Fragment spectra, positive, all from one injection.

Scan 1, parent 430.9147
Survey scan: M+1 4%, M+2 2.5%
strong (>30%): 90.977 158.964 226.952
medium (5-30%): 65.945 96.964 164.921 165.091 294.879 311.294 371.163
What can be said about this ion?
Likely salt cluster ion: C6H6O12Na7+. Confidence 0.84. RT = 11.3 min CE 27.5.

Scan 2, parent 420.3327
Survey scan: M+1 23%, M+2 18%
strong (>30%): 80.949 89.060 90.977 95.086 [C7H11+] 133.086 135.117 158.964 195.123 [C8H19O5+] 216.923
medium (5-30%): 226.951
What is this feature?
Tentative composition C22H46NO6+. Confidence 0.62. RT = 11.3 min CE 27.5.

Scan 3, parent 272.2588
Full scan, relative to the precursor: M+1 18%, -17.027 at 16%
strong (>30%): 272.259 [precursor]
medium (5-30%): 58.066 [C3H8N+] 104.071 [C4H10NO2+]
weak (<5%): 57.071 [C4H9+] 71.086 [C5H11+] 85.102 [C6H13+] 90.055 [C3H8NO2+] 90.977 96.964 102.055 [C4H8NO2+]
Which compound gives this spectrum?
Tentatively 2-(Dodecyldimethylammonio)acetate, CCCCCCCCCCCC[N+](C)(C)CC(=O)[O-] or a related isomer (C16H33NO2, [M+H]+). Confidence 0.70. RT = 11.3 min CE 27.5.
Possible structures for C16H33NO2 [M+H]+ (probability): 2-(Dodecyldimethylammonio)acetate, CCCCCCCCCCCC[N+](C)(C)CC(=O)[O-] (0.70); something else (0.30)

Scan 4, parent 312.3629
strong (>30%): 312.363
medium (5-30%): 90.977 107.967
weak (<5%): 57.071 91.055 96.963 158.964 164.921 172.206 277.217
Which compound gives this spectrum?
Small ions: 172.206 C11H26N+, 91.055 C7H7+, 57.071 C4H9+. The spectrum may be mixed. RT = 11.4 min CE 27.5.

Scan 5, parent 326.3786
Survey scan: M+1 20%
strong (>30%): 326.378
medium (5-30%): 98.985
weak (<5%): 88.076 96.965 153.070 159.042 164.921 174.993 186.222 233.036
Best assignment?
Tentative composition C22H48N+. RT = 11.3 min CE 27.5.

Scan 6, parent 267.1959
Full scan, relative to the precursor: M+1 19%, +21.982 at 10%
strong (>30%): 98.985 249.185 [C16H25O2+ (H2O lost)]
medium (5-30%): 81.071 [C6H9+] 95.086 [C7H11+] 159.042 189.164 [C14H21+ (C2H6O3 lost)] 203.180 [C15H23+ (CH2O2 + H2O lost)] 213.164 [C16H21+ (3 H2O lost)] 231.175 [C16H23O+ (2 H2O lost)] 267.195 [precursor]
Best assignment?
Ion formula C16H27O3+; adduct and structure open. Confidence 0.96. RT = 11.4 min CE 27.5.

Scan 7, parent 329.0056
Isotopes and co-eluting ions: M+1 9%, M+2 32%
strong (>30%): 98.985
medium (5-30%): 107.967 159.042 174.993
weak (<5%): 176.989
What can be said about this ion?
Tentative composition C9H19Cl3O4P+. What was isolated is the M+2 isotope of that ion. RT = 11.3 min CE 27.5.

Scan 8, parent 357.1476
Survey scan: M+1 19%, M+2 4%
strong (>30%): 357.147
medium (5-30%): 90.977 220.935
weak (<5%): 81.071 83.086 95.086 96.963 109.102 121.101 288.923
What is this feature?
Small ions: 109.102 C8H13+, 95.086 C7H11+, 83.086 C6H11+, 81.071 C6H9+. RT = 11.4 min CE 27.5.

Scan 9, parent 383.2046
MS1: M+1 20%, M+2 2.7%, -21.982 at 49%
strong (>30%): 383.205 [precursor]
medium (5-30%): 267.120 [C12H20NaO5+] 327.142 [C14H24NaO7+ (C4H8 lost)]
weak (<5%): 71.086 [C5H11+] 95.086 [C7H11+] 207.063 [C9H12NaO4+] 225.074 [C9H14NaO5+] 271.079 [C10H16NaO7+] 281.136 [C13H22NaO5+]
What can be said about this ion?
[M+Na]+ of C18H32O7, probably Tributyl citrate, CCCCOC(=O)CC(O)(CC(=O)OCCCC)C(=O)OCCCC. Class: Carboxylic acids and derivatives. Confidence 0.89. RT = 11.4 min CE 27.5.
Possible structures for C18H32O7 [M+Na]+ (probability): Tributyl citrate, CCCCOC(=O)CC(O)(CC(=O)OCCCC)C(=O)OCCCC (0.89); tris(2-methylpropyl) 2-hydroxypropane-1,2,3-tricarboxylate, CC(C)COC(=O)CC(O)(CC(=O)OCC(C)C)C(=O)OCC(C)C (0.06); something else (0.05)

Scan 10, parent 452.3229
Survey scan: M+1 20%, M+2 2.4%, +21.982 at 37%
strong (>30%): 89.060 [C4H9O2+] 133.086 [C6H13O3+] 145.123 [C8H17O2+ (piece *CCOCCOCCCC)] 155.070 [C8H11O3+] 163.133 [C8H19O3+ (piece *OCCOCCOCCCC)]
medium (5-30%): 107.071 [C4H11O3+] 173.081 [C8H13O4+] 217.107 [C10H17O5+] 239.149 [C10H23O6+] 317.197
What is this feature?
[M+NH4]+ of C22H42O8, probably Bis[2-(2-butoxyethoxy)ethyl] hexandioate, CCCCOCCOCCOC(=O)CCCCC(=O)OCCOCCOCCCC. Confidence 0.72. RT = 11.3 min CE 27.5.
Possible structures for C22H42O8 [M+NH4]+ (probability): Bis[2-(2-butoxyethoxy)ethyl] hexandioate, CCCCOCCOCCOC(=O)CCCCC(=O)OCCOCCOCCCC (0.72); something else (0.28)

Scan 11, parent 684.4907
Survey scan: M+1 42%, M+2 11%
strong (>30%): 89.060 [C4H9O2+] 133.086 [C6H13O3+] 135.117
medium (5-30%): 83.086 [C6H11+] 95.086 [C7H11+] 107.086 [C8H11+] 109.102 [C8H13+] 121.102 177.112 [C8H17O4+] 191.180 [C14H23+]
Annotation?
Tentative composition C34H70NO12+. Confidence 0.70. RT = 11.3 min CE 27.5.
Possible structures for C34H66O12 [M+NH4]+ (probability): CC(C)CC(C)(C#CC(C)(CC(C)C)OCCOCCOCCOCCOCCO)OCCOCCOCCOCCOCCO (0.35); something else (0.65)

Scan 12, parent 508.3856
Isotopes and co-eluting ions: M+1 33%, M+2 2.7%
strong (>30%): 89.060 [C4H9O2+] 133.086 [C6H13O3+] 135.117
medium (5-30%): 95.086 [C7H11+] 107.086 [C8H11+] 121.102 191.180 [C14H23+] 195.123 [C8H19O5+] 239.149 [C10H23O6+] 283.176 [C12H27O7+]
Best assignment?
Likely formula C26H50O8 ([M+NH4]+, ion C26H54NO8+). Confidence 0.78. RT = 11.4 min CE 27.5.

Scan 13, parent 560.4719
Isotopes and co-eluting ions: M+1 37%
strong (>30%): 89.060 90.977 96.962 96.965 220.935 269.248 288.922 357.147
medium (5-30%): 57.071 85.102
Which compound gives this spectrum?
Small ions: 89.060 C4H9O2+, 85.102 C6H13+. RT = 11.4 min CE 27.5.

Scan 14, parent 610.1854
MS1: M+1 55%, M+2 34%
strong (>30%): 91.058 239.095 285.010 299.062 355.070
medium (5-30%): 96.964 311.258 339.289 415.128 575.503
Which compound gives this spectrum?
Reads as siloxane background ion. A better scan would help confirm this. Confidence 0.93. RT = 11.3 min CE 27.5.

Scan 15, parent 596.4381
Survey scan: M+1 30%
strong (>30%): 89.060 [C4H9O2+] 133.086 [C6H13O3+] 135.117
medium (5-30%): 83.086 [C6H11+] 95.086 [C7H11+] 107.086 [C8H11+] 121.102 177.112 [C8H17O4+] 191.180 [C14H23+] 239.149 [C10H23O6+]
Annotation?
Tentative composition C30H62NO10+. Confidence 0.52. RT = 11.4 min CE 27.5.

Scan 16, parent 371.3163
strong (>30%): 71.086 [C5H11+] 101.060 [C5H9O2+] 111.044 [C6H7O2+] 129.055 [C6H9O3+] 147.065 [C6H11O4+] 268.264
medium (5-30%): 57.071 [C4H9+] 65.964 91.058 171.102 [C9H15O3+]
What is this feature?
[M+H]+ of C22H42O4; best candidate, uncertain: Di(2-ethylhexyl) adipate, CCCCC(CC)COC(=O)CCCCC(=O)OCC(CC)CCCC. Class: Fatty Acyls. Confidence 0.67. The spectrum may be mixed. RT = 11.3 min CE 27.5.
Possible structures for C22H42O4 [M+H]+ (probability): Di(2-ethylhexyl) adipate, CCCCC(CC)COC(=O)CCCCC(=O)OCC(CC)CCCC (0.67); Dioctyl adipate, CCCCCCCCOC(=O)CCCCC(=O)OCCCCCCCC (0.08); something else (0.25)

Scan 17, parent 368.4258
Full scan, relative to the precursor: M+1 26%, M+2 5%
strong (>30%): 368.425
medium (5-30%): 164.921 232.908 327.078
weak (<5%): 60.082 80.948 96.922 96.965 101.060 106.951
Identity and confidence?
Tentative composition C25H54N+. RT = 11.3 min CE 27.5.

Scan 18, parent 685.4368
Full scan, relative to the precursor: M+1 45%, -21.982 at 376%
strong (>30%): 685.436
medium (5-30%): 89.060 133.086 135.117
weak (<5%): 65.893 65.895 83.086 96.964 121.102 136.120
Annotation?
Small ions: 133.086 C6H13O3+, 89.060 C4H9O2+, 83.086 C6H11+. RT = 11.4 min CE 27.5.

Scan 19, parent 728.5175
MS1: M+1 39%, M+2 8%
strong (>30%): 89.060 [C4H9O2+] 133.086 [C6H13O3+] 135.117
medium (5-30%): 65.927 83.086 [C6H11+] 107.086 [C8H11+] 121.101 149.117 177.112 [C8H17O4+] 191.180 [C14H23+]
Identity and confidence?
Tentative composition C36H74NO13+. This spectrum alone may not be enough to confirm it. Confidence 0.81. RT = 11.3 min CE 27.5.
Possible structures for C36H70O13 [M+NH4]+ (probability): CCCCCCCCCC(=O)OCCOCCOCCOCCOCCOCCOCCOCCOCCOCCOC(=O)CCCCC (0.12); CCCCC(CC)C(=O)OCCOCCOCCOCCOCCOCCOCCOCCOCCOCCOC(=O)C(CC)CCCC (0.08); CCCCCCCC(=O)OCCOCCOCCOCCOCCOCCOCCOCCOCCOCCOC(=O)C(CC)CCCC (0.04); something else (0.76)

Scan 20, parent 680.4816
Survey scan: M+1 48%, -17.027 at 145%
strong (>30%): 495.267 [C30H40O4P+] 551.329 [C34H48O4P+]
medium (5-30%): 96.965 439.204 [C26H32O4P+] 555.324 607.392 [C38H56O4P+ (C4H11N lost)] 611.387
weak (<5%): 55.030 663.455 [C42H64O4P+ (NH3 lost)] 667.449
Best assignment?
Tentatively Tris(2,4-di-tert-butylphenyl)phosphate, CC(C)(C)c1ccc(OP(=O)(Oc2ccc(C(C)(C)C)cc2C(C)(C)C)Oc2ccc(C(C)(C)C)cc2C(C)(C)C)c(C(C)(C)C)c1 or a related isomer (C42H63O4P, [M+NH4]+). Confidence 0.64. RT = 11.4 min CE 27.5.
Possible structures for C42H63O4P [M+NH4]+ (probability): Tris(2,4-di-tert-butylphenyl)phosphate, CC(C)(C)c1ccc(OP(=O)(Oc2ccc(C(C)(C)C)cc2C(C)(C)C)Oc2ccc(C(C)(C)C)cc2C(C)(C)C)c(C(C)(C)C)c1 (0.41); something else (0.59)

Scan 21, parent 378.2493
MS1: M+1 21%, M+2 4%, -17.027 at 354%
strong (>30%): 129.018 [C5H5O4+] 185.081 [C9H13O4+]
medium (5-30%): 57.071 [C4H9+ (piece *CCCC)] 65.916 65.918 96.965 157.013 [C6H5O5+] 164.920 224.876 245.139 [C12H21O5+ (piece *C(O)(CC(=O)OCCCC)C(=O)OCCCC)]
Identity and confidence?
[M+NH4]+ of C18H32O7, probably Tributyl citrate, CCCCOC(=O)CC(O)(CC(=O)OCCCC)C(=O)OCCCC. Confidence 0.71. RT = 11.4 min CE 27.5.
Possible structures for C18H32O7 [M+NH4]+ (probability): Tributyl citrate, CCCCOC(=O)CC(O)(CC(=O)OCCCC)C(=O)OCCCC (0.71); tris(2-methylpropyl) 2-hydroxypropane-1,2,3-tricarboxylate, CC(C)COC(=O)CC(O)(CC(=O)OCC(C)C)C(=O)OCC(C)C (0.05); dibutyl 2-(1-butylperoxyethenyl)-2-hydroxybutanedioate, C=C(OOCCCC)C(O)(CC(=O)OCCCC)C(=O)OCCCC (0.03); something else (0.21)

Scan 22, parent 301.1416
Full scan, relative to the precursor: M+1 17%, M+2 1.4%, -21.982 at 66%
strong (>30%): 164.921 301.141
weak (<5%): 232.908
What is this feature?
Ion formula C16H22NaO4+; adduct and structure open. This ion alone may not settle the call. Some main peaks are unassigned, so the spectrum may be mixed. RT = 11.4 min CE 27.5.

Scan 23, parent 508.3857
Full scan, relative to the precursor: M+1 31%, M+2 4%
strong (>30%): 89.060 [C4H9O2+] 133.086 [C6H13O3+] 135.117
medium (5-30%): 95.086 [C7H11+] 107.086 [C8H11+] 121.102 177.112 [C8H17O4+] 191.180 [C14H23+] 195.123 [C8H19O5+] 283.176 [C12H27O7+]
What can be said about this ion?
Likely formula C26H50O8 ([M+NH4]+, ion C26H54NO8+). Confidence 0.78. RT = 11.3 min CE 27.5.

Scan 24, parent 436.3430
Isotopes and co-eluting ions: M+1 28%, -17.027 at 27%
strong (>30%): 149.024 [C8H5O3+] 164.921 232.908
medium (5-30%): 57.071 [C4H9+] 71.086 [C5H11+] 96.922 96.965 167.034 [C8H7O4+] 191.070 [C11H11O3+] 209.081 [C11H13O4+]
Annotation?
Tentatively Diisononyl phthalate, CC(C)CCCCCCOC(=O)c1ccccc1C(=O)OCCCCCCC(C)C or a related isomer (C26H42O4, [M+NH4]+). Class: Benzene and substituted derivatives. Confidence 0.67. RT = 11.4 min CE 27.5.
Possible structures for C26H42O4 [M+NH4]+ (probability): Diisononyl phthalate, CC(C)CCCCCCOC(=O)c1ccccc1C(=O)OCCCCCCC(C)C (0.27); 3-O-pentadecyl 1-O-propyl benzene-1,3-dicarboxylate, CCCCCCCCCCCCCCCOC(=O)c1cccc(C(=O)OCCC)c1 (0.03); Dinonyl phthalate, CCCCCCCCCOC(=O)c1ccccc1C(=O)OCCCCCCCCC (0.03); Octyl decyl phthalate, CCCCCCCCCCOC(=O)c1ccccc1C(=O)OCCCCCCCC (0.03); something else (0.64)

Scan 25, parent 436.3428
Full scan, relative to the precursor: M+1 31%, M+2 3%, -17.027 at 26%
strong (>30%): 71.086 [C5H11+] 149.024 [C8H5O3+] 164.921 167.034 [C8H7O4+] 232.908
medium (5-30%): 57.071 [C4H9+] 96.922 133.086 191.071 [C11H11O3+] 209.081 [C11H13O4+]
What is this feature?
Tentatively Diisononyl phthalate, CC(C)CCCCCCOC(=O)c1ccccc1C(=O)OCCCCCCC(C)C or a related isomer (C26H42O4, [M+NH4]+). Class: Benzene and substituted derivatives. Confidence 0.67. RT = 11.2 min CE 27.5.
Possible structures for C26H42O4 [M+NH4]+ (probability): Diisononyl phthalate, CC(C)CCCCCCOC(=O)c1ccccc1C(=O)OCCCCCCC(C)C (0.27); 3-O-pentadecyl 1-O-propyl benzene-1,3-dicarboxylate, CCCCCCCCCCCCCCCOC(=O)c1cccc(C(=O)OCCC)c1 (0.03); Dinonyl phthalate, CCCCCCCCCOC(=O)c1ccccc1C(=O)OCCCCCCCCC (0.03); Octyl decyl phthalate, CCCCCCCCCCOC(=O)c1ccccc1C(=O)OCCCCCCCC (0.03); something else (0.64)

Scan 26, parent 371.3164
strong (>30%): 71.086 [C5H11+] 101.060 [C5H9O2+] 111.045 [C6H7O2+] 129.055 [C6H9O3+] 147.065 [C6H11O4+] 268.264
medium (5-30%): 57.071 [C4H9+] 89.060 91.058 171.102 [C9H15O3+]
Which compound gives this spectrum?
[M+H]+ of C22H42O4; best candidate, uncertain: Di(2-ethylhexyl) adipate, CCCCC(CC)COC(=O)CCCCC(=O)OCC(CC)CCCC. Confidence 0.67. The spectrum may be mixed. RT = 11.4 min CE 27.5.
Possible structures for C22H42O4 [M+H]+ (probability): Di(2-ethylhexyl) adipate, CCCCC(CC)COC(=O)CCCCC(=O)OCC(CC)CCCC (0.67); Dioctyl adipate, CCCCCCCCOC(=O)CCCCC(=O)OCCCCCCCC (0.08); something else (0.25)

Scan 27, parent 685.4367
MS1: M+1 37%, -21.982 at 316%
strong (>30%): 685.436 [precursor]
medium (5-30%): 135.117
weak (<5%): 89.060 95.086 [C7H11+] 96.963 107.086 [C8H11+] 121.102 133.086 136.120 191.180 [C14H23+ (piece *c1ccc(C(C)(C)C)cc1C(C)(C)C)]
What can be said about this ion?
[M+Na]+ of C42H63O4P, probably Tris(2,4-di-tert-butylphenyl)phosphate, CC(C)(C)c1ccc(OP(=O)(Oc2ccc(C(C)(C)C)cc2C(C)(C)C)Oc2ccc(C(C)(C)C)cc2C(C)(C)C)c(C(C)(C)C)c1. This ion alone may not settle the call. Confidence 0.74. RT = 11.2 min CE 27.5.

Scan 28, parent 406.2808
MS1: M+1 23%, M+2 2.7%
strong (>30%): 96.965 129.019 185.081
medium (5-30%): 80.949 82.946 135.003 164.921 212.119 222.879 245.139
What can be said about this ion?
Likely formula C20H36O7 ([M+NH4]+, ion C20H40NO7+). RT = 11.4 min CE 27.5.

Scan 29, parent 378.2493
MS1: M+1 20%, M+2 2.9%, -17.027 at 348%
strong (>30%): 129.018 [C5H5O4+] 185.081 [C9H13O4+]
medium (5-30%): 65.917 65.918 89.060 [C4H9O2+] 96.963 157.013 [C6H5O5+] 164.921 224.876 245.139 [C12H21O5+ (piece *C(O)(CC(=O)OCCCC)C(=O)OCCCC)]
What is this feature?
[M+NH4]+ of C18H32O7, probably Tributyl citrate, CCCCOC(=O)CC(O)(CC(=O)OCCCC)C(=O)OCCCC. Class: Carboxylic acids and derivatives. Confidence 0.71. RT = 11.3 min CE 27.5.
Possible structures for C18H32O7 [M+NH4]+ (probability): Tributyl citrate, CCCCOC(=O)CC(O)(CC(=O)OCCCC)C(=O)OCCCC (0.71); tris(2-methylpropyl) 2-hydroxypropane-1,2,3-tricarboxylate, CC(C)COC(=O)CC(O)(CC(=O)OCC(C)C)C(=O)OCC(C)C (0.05); dibutyl 2-(1-butylperoxyethenyl)-2-hydroxybutanedioate, C=C(OOCCCC)C(O)(CC(=O)OCCCC)C(=O)OCCCC (0.03); something else (0.21)

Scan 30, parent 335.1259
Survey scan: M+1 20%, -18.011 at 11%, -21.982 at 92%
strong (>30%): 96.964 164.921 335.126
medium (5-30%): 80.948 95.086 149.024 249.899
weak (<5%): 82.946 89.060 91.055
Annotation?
Ion formula C19H20NaO4+; adduct and structure open. This ion alone may not settle the call. Some main peaks are unassigned, so the spectrum may be mixed. RT = 11.3 min CE 27.5.

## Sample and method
Organism or sample type: Homo sapiens
Acquired on: Thermo Q Exactive Orbitrap
Run details: extract: hexane phase (neutral lipids); material: adipose tissue; clinical group: healthy; chromatography: Reversed phase; Thermo Accucore C18 (150 x 2.1mm,2.6um); extraction phase: HEX; sample source: Gluteal WAT
Title: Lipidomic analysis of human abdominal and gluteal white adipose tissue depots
